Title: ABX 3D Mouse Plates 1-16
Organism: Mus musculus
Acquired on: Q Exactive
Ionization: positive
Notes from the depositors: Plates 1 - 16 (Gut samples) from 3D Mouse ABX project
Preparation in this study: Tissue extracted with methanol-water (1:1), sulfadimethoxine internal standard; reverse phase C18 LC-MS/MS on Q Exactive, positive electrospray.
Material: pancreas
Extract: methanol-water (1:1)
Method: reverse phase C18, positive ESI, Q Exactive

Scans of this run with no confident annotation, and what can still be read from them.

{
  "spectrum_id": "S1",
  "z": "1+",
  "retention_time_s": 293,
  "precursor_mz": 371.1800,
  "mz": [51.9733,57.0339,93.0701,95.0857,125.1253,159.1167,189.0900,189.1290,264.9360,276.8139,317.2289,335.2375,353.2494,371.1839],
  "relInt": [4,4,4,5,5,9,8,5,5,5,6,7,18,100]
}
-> Low-mass fragments fit 159.1167 C12H15+, 95.0857 C7H11+, 93.0701 C7H9+, 57.0339 C3H5O+.

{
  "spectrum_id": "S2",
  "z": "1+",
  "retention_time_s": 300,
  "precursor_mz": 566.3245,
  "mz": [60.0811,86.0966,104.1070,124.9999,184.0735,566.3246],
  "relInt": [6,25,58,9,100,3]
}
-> A weak lead: PC 22:5, C30H50NO8P, [M+H-H2O]+. (p = 0.50).
Assigned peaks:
- 60.0811 C3H10N+
- 86.0966 C5H12N+
- 104.1070 C5H14NO+
- 124.9999 C2H6O4P+
- 184.0735 C5H15NO4P+
- 566.3246 C30H49NO7P+ (precursor)

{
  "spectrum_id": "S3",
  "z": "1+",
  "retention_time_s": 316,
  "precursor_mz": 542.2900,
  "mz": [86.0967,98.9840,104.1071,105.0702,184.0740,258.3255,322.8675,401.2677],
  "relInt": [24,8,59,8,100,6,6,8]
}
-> Formula candidates: C34H40NO5+, score 0.59. Assuming C34H40NO5+: peaks explained: 105.0702 C8H9+, 104.1071 C5H14NO+, 86.0967 C5H12N+.

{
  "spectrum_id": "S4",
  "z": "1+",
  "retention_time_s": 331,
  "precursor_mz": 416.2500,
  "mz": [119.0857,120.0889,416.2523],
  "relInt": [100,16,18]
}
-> Low-mass fragments fit 119.0857 C9H11+.

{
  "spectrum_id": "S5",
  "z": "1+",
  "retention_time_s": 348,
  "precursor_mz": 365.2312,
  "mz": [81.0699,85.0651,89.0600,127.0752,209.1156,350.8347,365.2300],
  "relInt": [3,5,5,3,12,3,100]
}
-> Low-mass fragments fit 89.0600 C4H9O2+, 85.0651 C5H9O+, 81.0699 C6H9+. Often a marker: 89.0600 (polyethylene glycol unit); isomers are possible.

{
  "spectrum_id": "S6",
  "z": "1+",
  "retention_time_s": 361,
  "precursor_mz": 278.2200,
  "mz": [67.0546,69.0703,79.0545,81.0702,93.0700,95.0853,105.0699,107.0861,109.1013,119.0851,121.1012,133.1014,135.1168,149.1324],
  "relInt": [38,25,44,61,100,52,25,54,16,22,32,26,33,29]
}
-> Tentative composition C18H29O2+. What was isolated is the M+1 isotope of that ion. (p = 0.57)

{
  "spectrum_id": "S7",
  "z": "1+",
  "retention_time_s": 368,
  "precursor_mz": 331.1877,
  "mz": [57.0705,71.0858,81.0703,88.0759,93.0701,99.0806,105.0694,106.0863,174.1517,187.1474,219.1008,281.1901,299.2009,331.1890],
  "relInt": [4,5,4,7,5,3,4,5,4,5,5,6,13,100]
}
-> Tentative composition C18H28NaO4+. This spectrum alone may not be enough to confirm it.

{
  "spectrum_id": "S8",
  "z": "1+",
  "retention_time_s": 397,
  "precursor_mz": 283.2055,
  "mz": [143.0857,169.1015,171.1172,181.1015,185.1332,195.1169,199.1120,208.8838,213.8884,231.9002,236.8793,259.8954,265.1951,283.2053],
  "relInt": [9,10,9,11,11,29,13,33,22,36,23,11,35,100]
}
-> The ion is C20H27O+. A better scan would help confirm this.

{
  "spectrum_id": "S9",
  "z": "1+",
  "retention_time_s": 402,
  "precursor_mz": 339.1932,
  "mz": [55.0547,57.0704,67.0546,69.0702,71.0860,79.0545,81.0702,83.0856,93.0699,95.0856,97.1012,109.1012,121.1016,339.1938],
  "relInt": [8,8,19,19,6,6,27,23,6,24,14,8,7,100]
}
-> Low-mass fragments fit 121.1016 C9H13+, 109.1012 C8H13+, 97.1012 C7H13+, 95.0856 C7H11+, 93.0699 C7H9+, 83.0856 C6H11+, 81.0702 C6H9+, 79.0545 C6H7+, 71.0860 C5H11+, 69.0702 C5H9+, 67.0546 C5H7+, 57.0704 C4H9+, 55.0547 C4H7+.

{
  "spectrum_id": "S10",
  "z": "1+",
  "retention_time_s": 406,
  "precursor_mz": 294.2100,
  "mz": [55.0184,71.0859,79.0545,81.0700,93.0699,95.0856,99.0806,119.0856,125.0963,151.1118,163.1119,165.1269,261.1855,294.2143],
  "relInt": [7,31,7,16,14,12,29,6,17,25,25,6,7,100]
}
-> Low-mass fragments fit 93.0699 C7H9+, 81.0700 C6H9+, 79.0545 C6H7+, 71.0859 C5H11+, 55.0184 C3H3O+. Formula candidates: C14H32NO3S+, score 0.09.

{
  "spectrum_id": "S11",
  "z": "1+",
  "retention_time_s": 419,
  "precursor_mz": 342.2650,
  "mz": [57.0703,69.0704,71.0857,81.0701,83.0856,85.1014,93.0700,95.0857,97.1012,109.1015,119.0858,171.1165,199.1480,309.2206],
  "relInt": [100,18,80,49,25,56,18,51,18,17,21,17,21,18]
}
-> Tentative composition C19H36NO4+. (p = 0.80).
Assigned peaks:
- 57.0703 C4H9+
- 69.0704 C5H9+
- 71.0857 C5H11+
- 81.0701 C6H9+
- 83.0856 C6H11+
- 85.1014 C6H13+
- 93.0700 C7H9+
- 95.0857 C7H11+
- 97.1012 C7H13+
- 109.1015 C8H13+
- 119.0858 C9H11+
- 171.1165 C13H15+

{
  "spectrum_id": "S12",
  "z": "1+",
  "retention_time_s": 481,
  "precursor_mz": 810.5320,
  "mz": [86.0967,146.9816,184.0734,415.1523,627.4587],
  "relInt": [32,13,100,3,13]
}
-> C44H77NO10P+; most likely C44H76NO10P as [M+H]+. No structure assigned. Likely class: Glycerophospholipids. (p = 0.90).
Assigned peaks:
- 86.0967 C5H12N+
- 184.0734 C5H15NO4P+
- 627.4587 C32H68O9P+
Candidates, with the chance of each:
- CCCCCCCCCCCCCCCC(=O)OCC(COP(=O)([O-])OCC[N+](C)(C)C)OC(=O)CCCC=CCC1C=CC(=O)C1=CC1OC1CCCCC as [M+H]+, p=4%
- CCCCCC=CC=CC(=O)CCCCCCCC(=O)OC(COC(=O)CCCCCCCCc1oc(CCC)c(C)c1C)COP(=O)(O)OCC[N+](C)(C)C as [M+H]+, p=3%
- CCC=CCC(O)C=CC=CCCCCCCCC(=O)OC(COC(=O)CCCCCCCCc1oc(CCC)c(C)c1C)COP(=O)(O)OCC[N+](C)(C)C as [M+H]+, p=3%
- CCC=CCC(O)C=CC=CCCCCCCCC(=O)OCC(COP(=O)(O)OCC[N+](C)(C)C)OC(=O)CCCCCCCCc1oc(CCC)c(C)c1C as [M+H]+, p=3%
- other, p=87%
